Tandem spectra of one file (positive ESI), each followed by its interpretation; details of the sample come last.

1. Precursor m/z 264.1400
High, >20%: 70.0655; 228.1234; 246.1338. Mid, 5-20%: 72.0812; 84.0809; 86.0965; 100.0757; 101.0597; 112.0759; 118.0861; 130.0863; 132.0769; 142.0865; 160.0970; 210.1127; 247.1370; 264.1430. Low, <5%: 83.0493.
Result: Low-mass fragments fit 112.0759 C6H10NO+, 100.0757 C5H10NO+, 86.0965 C5H12N+, 84.0809 C5H10N+, 72.0812 C4H10N+. Elutes at 0.3 min.

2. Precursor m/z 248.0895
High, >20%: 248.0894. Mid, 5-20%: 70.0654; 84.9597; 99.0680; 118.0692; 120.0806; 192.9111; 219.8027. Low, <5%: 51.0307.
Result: Ion formula probably C11H15NNaO4+. This ion alone may not settle the call. Elutes at 2.6 min.

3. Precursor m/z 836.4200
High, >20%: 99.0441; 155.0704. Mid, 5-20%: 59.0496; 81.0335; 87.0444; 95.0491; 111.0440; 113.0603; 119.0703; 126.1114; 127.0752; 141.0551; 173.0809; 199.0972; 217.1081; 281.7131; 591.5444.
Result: Low-mass fragments fit 155.0704 C8H11O3+, 141.0551 C7H9O3+, 127.0752 C7H11O2+, 119.0703 C5H11O3+, 113.0603 C6H9O2+, 111.0440 C6H7O2+, 99.0441 C5H7O2+, 95.0491 C6H7O+, 87.0444 C4H7O2+, 81.0335 C5H5O+, 59.0496 C3H7O+. Elutes at 5.1 min.

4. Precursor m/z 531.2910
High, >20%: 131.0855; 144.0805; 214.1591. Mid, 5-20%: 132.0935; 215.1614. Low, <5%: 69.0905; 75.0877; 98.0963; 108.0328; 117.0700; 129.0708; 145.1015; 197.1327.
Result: Low-mass fragments fit 144.0805 C10H10N+, 131.0855 C10H11+. Elutes at 5.4 min.

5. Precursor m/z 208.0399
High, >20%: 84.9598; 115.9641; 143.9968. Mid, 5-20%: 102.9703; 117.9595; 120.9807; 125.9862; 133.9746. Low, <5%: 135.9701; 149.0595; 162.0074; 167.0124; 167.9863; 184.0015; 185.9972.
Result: Reads as calcium adduct ion (CaC7H10N3O2+). (p = 0.80). Elutes at 12.0 min.

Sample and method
Species: Homo sapiens
MS platform: Q Exactive
Preparation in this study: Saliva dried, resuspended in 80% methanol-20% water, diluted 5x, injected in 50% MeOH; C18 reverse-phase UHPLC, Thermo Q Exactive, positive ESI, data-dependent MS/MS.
Sample: material: saliva; time: 19:00 h; extract: 80% methanol
Dataset: SEED - Saliva Dataset
Keywords: saliva, human, SEED
Accession: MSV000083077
